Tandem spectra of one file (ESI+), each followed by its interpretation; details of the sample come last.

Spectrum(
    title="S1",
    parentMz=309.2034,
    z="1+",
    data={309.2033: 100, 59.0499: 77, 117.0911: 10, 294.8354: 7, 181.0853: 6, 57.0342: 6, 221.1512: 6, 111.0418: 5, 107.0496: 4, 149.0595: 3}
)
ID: Tentatively 2,2,4-Trimethyl-1,3-pentadienol diisobutyrate, CC(C)C(=O)OCC(C)(C)C(OC(=O)C(C)C)C(C)C (C16H30O4, [M+Na]+). RT 22.0 min.
Chance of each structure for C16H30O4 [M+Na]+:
  2,2,4-Trimethyl-1,3-pentadienol diisobutyrate, CC(C)C(=O)OCC(C)(C)C(OC(=O)C(C)C)C(C)C (0.52)
  not listed (0.48)
Annotated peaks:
  309.2033: precursor
  221.1512: C12H22NaO2+ loss of C4H8O2
  117.0911: C6H13O2+
  111.0418: C4H8NaO2+
  107.0496: C7H7O+
  59.0499: C3H7O+
  57.0342: C3H5O+

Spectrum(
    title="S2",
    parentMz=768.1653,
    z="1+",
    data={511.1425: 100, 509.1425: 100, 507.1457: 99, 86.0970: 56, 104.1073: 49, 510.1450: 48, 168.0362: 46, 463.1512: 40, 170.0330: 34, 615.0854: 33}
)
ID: Low-mass fragments fit 104.1073 C5H14NO+, 86.0970 C5H12N+. Possible markers: 104.1073 (choline), 86.0970 (leucine or isoleucine immonium). RT 22.0 min.

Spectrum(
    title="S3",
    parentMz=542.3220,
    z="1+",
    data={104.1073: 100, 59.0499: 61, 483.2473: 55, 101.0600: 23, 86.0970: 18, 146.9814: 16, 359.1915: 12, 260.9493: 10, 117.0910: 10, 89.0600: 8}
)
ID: Ion C26H50NNaO7P+, likely [M+Na]+ of C26H50NO7P; structure open. Likely class: Glycerophospholipids. RT 22.0 min.
Annotated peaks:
  146.9814: C2H5NaO4P+
  117.0910: C6H13O2+
  104.1073: C5H14NO+
  101.0600: C5H9O2+
  86.0970: C5H12N+
  59.0499: C3H7O+

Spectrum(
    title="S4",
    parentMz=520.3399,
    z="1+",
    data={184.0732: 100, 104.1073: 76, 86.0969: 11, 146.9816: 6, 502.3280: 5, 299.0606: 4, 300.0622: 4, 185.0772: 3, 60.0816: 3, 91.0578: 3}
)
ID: Ion C26H51NO7P+, likely [M+H]+ of C26H50NO7P; structure open. RT 22.1 min.
Annotated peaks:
  184.0732: C5H15NO4P+
  104.1073: C5H14NO+
  86.0969: C5H12N+

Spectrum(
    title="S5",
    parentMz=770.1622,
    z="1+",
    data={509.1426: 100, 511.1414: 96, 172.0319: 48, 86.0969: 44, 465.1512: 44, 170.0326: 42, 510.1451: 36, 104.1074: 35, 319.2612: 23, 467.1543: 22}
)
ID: Low-mass fragments fit 104.1074 C5H14NO+, 86.0969 C5H12N+. Possible markers: 104.1074 (choline), 86.0969 (leucine or isoleucine immonium). RT 22.1 min.

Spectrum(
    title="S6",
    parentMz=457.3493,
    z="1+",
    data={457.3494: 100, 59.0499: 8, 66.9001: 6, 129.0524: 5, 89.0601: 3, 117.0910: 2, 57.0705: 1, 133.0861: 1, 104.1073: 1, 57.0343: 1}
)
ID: Low-mass fragments fit 133.0861 C6H13O3+, 117.0910 C6H13O2+, 104.1073 C5H14NO+, 89.0601 C4H9O2+, 57.0705 C4H9+. Possible markers: 89.0601 (polyethylene glycol unit). RT 22.2 min.

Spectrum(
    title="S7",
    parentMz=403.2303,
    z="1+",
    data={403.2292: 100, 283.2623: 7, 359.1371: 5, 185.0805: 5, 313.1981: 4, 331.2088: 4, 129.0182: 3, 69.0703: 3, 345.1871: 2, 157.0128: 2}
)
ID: Low-mass fragments fit 69.0703 C5H9+. RT 22.2 min.

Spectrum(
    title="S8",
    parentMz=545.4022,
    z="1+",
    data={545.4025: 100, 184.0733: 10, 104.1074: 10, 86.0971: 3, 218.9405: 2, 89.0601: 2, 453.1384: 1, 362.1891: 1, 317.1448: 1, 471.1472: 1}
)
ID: Low-mass fragments fit 104.1074 C5H14NO+, 89.0601 C4H9O2+, 86.0971 C5H12N+. Possible markers: 104.1074 (choline), 89.0601 (polyethylene glycol unit). RT 22.2 min.

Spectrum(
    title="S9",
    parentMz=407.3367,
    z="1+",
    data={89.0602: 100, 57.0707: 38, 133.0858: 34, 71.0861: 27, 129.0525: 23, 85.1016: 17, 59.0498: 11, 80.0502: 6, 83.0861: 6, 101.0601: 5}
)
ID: Ion C22H47O6+, likely [M+H]+ of C22H46O6; structure open. Likely class: Organooxygen compounds. RT 22.2 min.
Chance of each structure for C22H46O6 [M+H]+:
  Laureth-5, CCCCCCCCCCCCOCCOCCOCCOCCOCCO (0.30)
  CCCCCCCCC(C)CCOCCOCCOCCOCCOCCO (0.04)
  not listed (0.66)
Annotated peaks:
  101.0601: C5H9O2+
  85.1016: C6H13+
  83.0861: C6H11+
  71.0861: C5H11+
  59.0498: C3H7O+
  57.0707: C4H9+

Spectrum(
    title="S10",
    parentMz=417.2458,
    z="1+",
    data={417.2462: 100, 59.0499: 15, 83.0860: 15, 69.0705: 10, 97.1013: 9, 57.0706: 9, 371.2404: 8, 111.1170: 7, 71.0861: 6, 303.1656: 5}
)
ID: Neutral losses: CH2O2 to 371.2404. Low-mass fragments fit 111.1170 C8H15+, 97.1013 C7H13+, 83.0860 C6H11+, 71.0861 C5H11+, 69.0705 C5H9+. RT 22.2 min.

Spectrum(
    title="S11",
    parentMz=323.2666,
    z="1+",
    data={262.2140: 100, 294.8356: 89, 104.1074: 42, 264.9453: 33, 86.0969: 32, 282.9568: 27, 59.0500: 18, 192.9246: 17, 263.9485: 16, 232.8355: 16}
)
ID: Low-mass fragments fit 104.1074 C5H14NO+, 86.0969 C5H12N+. Possible markers: 104.1074 (choline), 86.0969 (leucine or isoleucine immonium). RT 22.3 min.

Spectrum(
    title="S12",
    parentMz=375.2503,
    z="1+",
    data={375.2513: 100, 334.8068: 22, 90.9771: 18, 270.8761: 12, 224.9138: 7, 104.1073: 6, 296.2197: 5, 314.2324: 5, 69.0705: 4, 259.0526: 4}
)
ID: Low-mass fragments fit 104.1073 C5H14NO+, 69.0705 C5H9+. Possible markers: 104.1073 (choline). RT 22.3 min.

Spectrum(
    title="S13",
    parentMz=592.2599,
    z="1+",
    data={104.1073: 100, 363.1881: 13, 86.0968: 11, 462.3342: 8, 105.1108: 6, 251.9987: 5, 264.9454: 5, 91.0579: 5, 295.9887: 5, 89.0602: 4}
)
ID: Low-mass fragments fit 104.1073 C5H14NO+, 86.0968 C5H12N+. Possible markers: 104.1073 (choline). RT 22.3 min.

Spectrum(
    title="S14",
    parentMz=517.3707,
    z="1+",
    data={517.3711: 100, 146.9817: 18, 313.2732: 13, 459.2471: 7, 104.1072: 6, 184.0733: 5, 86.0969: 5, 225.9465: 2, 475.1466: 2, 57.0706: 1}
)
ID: Low-mass fragments fit 104.1072 C5H14NO+, 86.0969 C5H12N+, 57.0706 C4H9+. Possible markers: 104.1072 (choline). RT 22.3 min.

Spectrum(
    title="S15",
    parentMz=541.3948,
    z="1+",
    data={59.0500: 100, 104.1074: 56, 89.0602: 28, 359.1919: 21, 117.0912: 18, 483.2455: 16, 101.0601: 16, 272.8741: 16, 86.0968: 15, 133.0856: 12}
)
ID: Low-mass fragments fit 117.0912 C6H13O2+, 104.1074 C5H14NO+, 101.0601 C5H9O2+, 89.0602 C4H9O2+, 86.0968 C5H12N+. Possible markers: 104.1074 (choline), 89.0602 (polyethylene glycol unit). RT 22.3 min.

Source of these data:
Source: Bathymodiolus childressi
Acquired on: Q Exactive
Preparation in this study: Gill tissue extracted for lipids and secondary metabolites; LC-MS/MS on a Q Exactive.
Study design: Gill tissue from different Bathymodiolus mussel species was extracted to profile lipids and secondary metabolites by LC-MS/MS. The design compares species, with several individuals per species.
Material: gill tissue
Project: Bathymodiolus comp
